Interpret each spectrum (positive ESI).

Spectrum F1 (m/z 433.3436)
81.069 6 C6H9+
84.081 100 C5H10N+
93.069 8
130.084 27
135.115 7
147.113 21 C6H15N2O2+
264.267 13 C18H34N+
282.277 11
370.309 15 C25H40NO+ (loss of CH5NO2)
433.343 60 C26H45N2O3+ precursor
Call: Ion formula probably C26H45N2O3+. (p = 0.55). RT = 4.5 min

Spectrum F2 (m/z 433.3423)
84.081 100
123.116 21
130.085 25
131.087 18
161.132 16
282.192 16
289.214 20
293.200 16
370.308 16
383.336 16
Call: Ion formula probably C26H45N2O3+. RT = 4.5 min

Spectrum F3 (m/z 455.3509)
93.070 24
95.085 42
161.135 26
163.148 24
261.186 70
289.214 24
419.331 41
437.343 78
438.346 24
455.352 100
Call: Ion formula C30H47O3+; adduct and structure open. This scan alone may not settle the call. RT = 4.5 min

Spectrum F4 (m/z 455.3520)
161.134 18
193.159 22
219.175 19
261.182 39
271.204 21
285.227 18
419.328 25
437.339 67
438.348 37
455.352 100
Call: Ion formula C30H47O3+; adduct and structure open. This scan alone may not settle the call. RT = 4.6 min

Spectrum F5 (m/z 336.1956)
130.063 6
144.080 6 C10H10N+
200.070 97 C12H10NO2+
208.081 6
214.088 17
215.089 4
226.082 4
240.106 5
254.115 11
336.196 100 C22H26NO2+ precursor
Call: C22H26NO2+; most likely C22H25NO2 as [M+H]+. No structure assigned. This scan alone may not settle the call. (p = 0.85). RT = 4.6 min.
Ranked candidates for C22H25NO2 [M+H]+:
- CC=CC1Oc2c(-c3ccccc3)c[nH]c(=O)c2C2C(C)CCCC12 0.41
- CC=CC1Oc2c(-c3ccccc3)c[nH]c(=O)c2C2CC(C)CCC12 0.08
- not listed 0.51

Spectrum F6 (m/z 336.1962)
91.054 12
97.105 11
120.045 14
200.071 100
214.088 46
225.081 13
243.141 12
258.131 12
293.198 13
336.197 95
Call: Ion formula probably C22H26NO2+. This scan alone may not settle the call. RT = 4.6 min

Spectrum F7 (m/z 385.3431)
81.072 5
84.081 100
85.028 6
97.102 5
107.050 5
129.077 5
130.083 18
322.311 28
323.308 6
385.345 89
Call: Small ions: 85.028 C4H5O2+, 84.081 C5H10N+. Commonly read as 84.081 (lysine or pipecolate immonium), though other structures fit. Tentative formulas, best first: C22H45N2O3+ (score 0.19, explains 36%). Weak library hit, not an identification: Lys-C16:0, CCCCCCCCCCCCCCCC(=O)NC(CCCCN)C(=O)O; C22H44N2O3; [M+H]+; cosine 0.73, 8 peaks. RT = 4.6 min

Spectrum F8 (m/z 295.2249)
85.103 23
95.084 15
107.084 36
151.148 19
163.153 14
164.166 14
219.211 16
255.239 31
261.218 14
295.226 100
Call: Ion formula probably C18H31O3+. This scan alone may not settle the call. Some main peaks are unassigned, so the spectrum may be mixed. RT = 4.7 min

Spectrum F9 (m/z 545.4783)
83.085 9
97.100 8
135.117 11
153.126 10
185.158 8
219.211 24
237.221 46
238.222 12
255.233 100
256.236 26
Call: Small ions: 135.117 C10H15+, 83.085 C6H11+. No confident formula. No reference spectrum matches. RT = 4.7 min

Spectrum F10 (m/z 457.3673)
95.085 58 C7H11+
109.101 30 C8H13+
135.117 51 C10H15+
219.176 47
263.200 45 C17H27O2+
313.274 53 C19H37O3+
314.276 47
421.347 59 C30H45O+ (loss of 2 H2O)
439.359 79
457.368 100 C30H49O3+ precursor
Call: C30H49O3+; most likely C30H48O3 as [M+H]+. No structure assigned. (p = 0.81). RT = 4.7 min

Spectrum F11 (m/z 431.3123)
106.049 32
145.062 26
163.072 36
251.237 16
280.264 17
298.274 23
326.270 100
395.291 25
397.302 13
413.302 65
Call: C22H43N2O6+; most likely C22H42N2O6 as [M+H]+. No structure assigned. RT = 4.8 min

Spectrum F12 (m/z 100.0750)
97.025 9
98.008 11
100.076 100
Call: Ion formula probably C5H10NO+. RT = 4.8 min

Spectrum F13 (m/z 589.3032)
124.077 8
180.100 28 C8H12N4O+•
211.121 8
225.103 8
271.145 11
297.123 10 C17H17N2O3+
299.138 100 C17H19N2O3+
300.140 21
303.171 29 C20H21N3+•
464.218 7
Call: [M+H]+ of C33H40N4O6; a weak lead is C=CC1=C(C)C(Cc2[nH]c(Cc3[nH]c(C=C4NC(=O)C(C)=C4CC)c(C)c3CCC(=O)O)c(CCC(=O)O)c2C)NC1=O or something close to it. Likely class: Tetrapyrroles and derivatives. (p = 0.50). RT = 4.8 min

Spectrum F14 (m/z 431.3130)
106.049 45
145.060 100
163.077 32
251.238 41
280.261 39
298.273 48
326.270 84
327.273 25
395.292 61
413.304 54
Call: Ion formula probably C27H43O4+. This scan alone may not settle the call. Some main peaks are unassigned, so the spectrum may be mixed. RT = 4.8 min

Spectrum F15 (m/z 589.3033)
180.103 22
225.101 10 C14H13N2O+
271.145 8
285.120 7
297.123 9 C17H17N2O3+
299.137 100 C17H19N2O3+
300.143 18
301.159 9 C22H21O+
303.171 35 C17H23N2O3+
464.220 19 C31H30NO3+
Call: [M+H]+ of C33H40N4O6; a weak lead is C=CC1=C(C)C(Cc2[nH]c(Cc3[nH]c(C=C4NC(=O)C(C)=C4CC)c(C)c3CCC(=O)O)c(CCC(=O)O)c2C)NC1=O or something close to it. Likely class: Tetrapyrroles and derivatives. (p = 0.50). RT = 4.8 min

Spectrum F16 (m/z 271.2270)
85.102 8
97.102 10 C7H13+
111.116 9 C8H15+
113.096 22 C7H13O+
161.133 9
217.196 21
225.221 43 C15H29O+ (loss of CH2O2)
235.208 21
253.216 14 C16H29O2+ (loss of H2O)
271.226 100 C16H31O3+ precursor
Call: Ion formula probably C16H31O3+. This scan alone may not settle the call. (p = 0.85). RT = 4.8 min.
Ranked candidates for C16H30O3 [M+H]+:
- 10-keto palmitic acid, CCCCCCC(=O)CCCCCCCCC(=O)O 0.05
- 8-Oxohexadecanoic acid, CCCCCCCCC(=O)CCCCCCC(=O)O 0.04
- not listed 0.91

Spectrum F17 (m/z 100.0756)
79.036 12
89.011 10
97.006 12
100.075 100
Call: Ion formula C5H10NO+; adduct and structure open. RT = 4.9 min

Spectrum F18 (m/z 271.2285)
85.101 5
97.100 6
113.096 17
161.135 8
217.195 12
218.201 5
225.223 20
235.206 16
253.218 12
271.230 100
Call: Neutral losses: H2O to 253.218, 2 H2O to 235.206, CH2O2 to 225.223. Small ions: 113.096 C7H13O+, 85.101 C6H13+. No confident formula. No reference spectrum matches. RT = 4.9 min

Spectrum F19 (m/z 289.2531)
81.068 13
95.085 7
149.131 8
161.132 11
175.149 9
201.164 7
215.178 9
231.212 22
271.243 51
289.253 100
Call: Ion formula C20H33O+; adduct and structure open. RT = 4.9 min

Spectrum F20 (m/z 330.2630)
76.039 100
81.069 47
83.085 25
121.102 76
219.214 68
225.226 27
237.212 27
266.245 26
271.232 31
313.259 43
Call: Ion formula C18H36NO4+; adduct and structure open. RT = 4.9 min

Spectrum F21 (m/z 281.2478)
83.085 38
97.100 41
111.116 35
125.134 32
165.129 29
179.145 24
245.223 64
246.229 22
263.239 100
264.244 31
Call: Ion formula C18H33O2+; adduct and structure open. This scan alone may not settle the call. RT = 4.9 min

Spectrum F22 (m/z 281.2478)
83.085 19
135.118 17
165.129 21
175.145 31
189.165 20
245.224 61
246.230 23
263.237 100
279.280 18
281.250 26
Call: Ion formula C18H33O2+; adduct and structure open. RT = 5.0 min

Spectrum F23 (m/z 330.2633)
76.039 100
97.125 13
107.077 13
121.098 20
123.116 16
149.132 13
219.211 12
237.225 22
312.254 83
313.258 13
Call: Ion formula C18H36NO4+; adduct and structure open. This scan alone may not settle the call. RT = 5.0 min

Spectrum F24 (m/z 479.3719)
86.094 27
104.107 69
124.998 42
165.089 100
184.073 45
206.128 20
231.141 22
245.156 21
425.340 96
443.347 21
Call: Neutral losses: 3 H2O to 425.340. Small ions: 104.107 C5H14NO+. Commonly read as 104.107 (choline), though other structures fit. No confident formula. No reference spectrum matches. RT = 5.0 min

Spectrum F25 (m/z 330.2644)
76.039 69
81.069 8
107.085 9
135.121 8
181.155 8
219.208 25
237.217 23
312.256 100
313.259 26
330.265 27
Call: Ion formula C18H36NO4+; adduct and structure open. This scan alone may not settle the call. RT = 5.0 min

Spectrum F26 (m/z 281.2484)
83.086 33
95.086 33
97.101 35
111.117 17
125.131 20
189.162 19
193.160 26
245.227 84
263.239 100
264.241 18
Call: Ion formula C18H33O2+; adduct and structure open. This scan alone may not settle the call. RT = 5.0 min

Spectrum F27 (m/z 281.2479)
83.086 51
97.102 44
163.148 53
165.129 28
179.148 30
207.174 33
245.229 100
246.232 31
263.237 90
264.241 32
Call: Ion formula C18H33O2+; adduct and structure open. RT = 5.0 min

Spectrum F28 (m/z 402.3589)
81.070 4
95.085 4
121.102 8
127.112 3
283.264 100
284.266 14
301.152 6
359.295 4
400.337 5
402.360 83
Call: Tentative formulas, best first: C23H48NO4+ (score 0.20, explains 34%). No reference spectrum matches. RT = 5.2 min

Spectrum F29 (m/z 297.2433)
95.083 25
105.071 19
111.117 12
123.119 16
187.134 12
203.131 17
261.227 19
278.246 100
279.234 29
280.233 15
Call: Ion formula C18H33O3+; adduct and structure open. This scan alone may not settle the call. Some main peaks are unassigned, so the spectrum may be mixed. RT = 5.2 min

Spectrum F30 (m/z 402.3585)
83.084 4
84.087 4
283.223 4
283.264 100 C18H35O2+
284.267 18
341.278 4
359.302 14
379.242 4
400.349 16
402.357 83 C23H48NO4+ precursor
Call: [M]+ of C23H48NO4; a weak lead is 2-hexadecanoyloxyethyl-bis(2-hydroxyethyl)-methylazanium, CCCCCCCCCCCCCCCC(=O)OCC[N+](C)(CCO)CCO or something close to it. This scan alone may not settle the call. (p = 0.64). RT = 5.2 min.
Ranked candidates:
- 2-hexadecanoyloxyethyl-bis(2-hydroxyethyl)-methylazanium, CCCCCCCCCCCCCCCC(=O)OCC[N+](C)(CCO)CCO as [M]+ 0.64
- 2-[2-[2-(methylamino)ethoxy]ethoxy]ethyl hexadecanoate, CCCCCCCCCCCCCCCC(=O)OCCOCCOCCNC as [M+H]+ 0.03
- not listed 0.33

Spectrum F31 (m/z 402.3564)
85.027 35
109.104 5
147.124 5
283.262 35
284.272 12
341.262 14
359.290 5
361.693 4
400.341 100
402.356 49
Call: Ion formula C23H48NO4+; adduct and structure open. This scan alone may not settle the call. RT = 5.2 min

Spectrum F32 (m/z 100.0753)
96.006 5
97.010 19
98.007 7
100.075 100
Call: Ion formula probably C5H10NO+. RT = 5.2 min

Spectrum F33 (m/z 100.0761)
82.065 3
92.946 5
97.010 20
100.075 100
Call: Ion formula probably C5H10NO+. RT = 5.3 min

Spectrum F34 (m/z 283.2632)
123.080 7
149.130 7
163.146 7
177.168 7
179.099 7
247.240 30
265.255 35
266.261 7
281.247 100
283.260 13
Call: C18H35O2+; most likely C18H34O2 as [M+H]+. No structure assigned. RT = 5.3 min

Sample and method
Source: Homo sapiens
MS platform: maXis
This injection: method: reverse phase C18, ESI positive, maXis II; material: feces; extract: methanol-water (1:1); clinical group: healthy
Dataset: twin study
Tags: fecal, NAFLD, twins
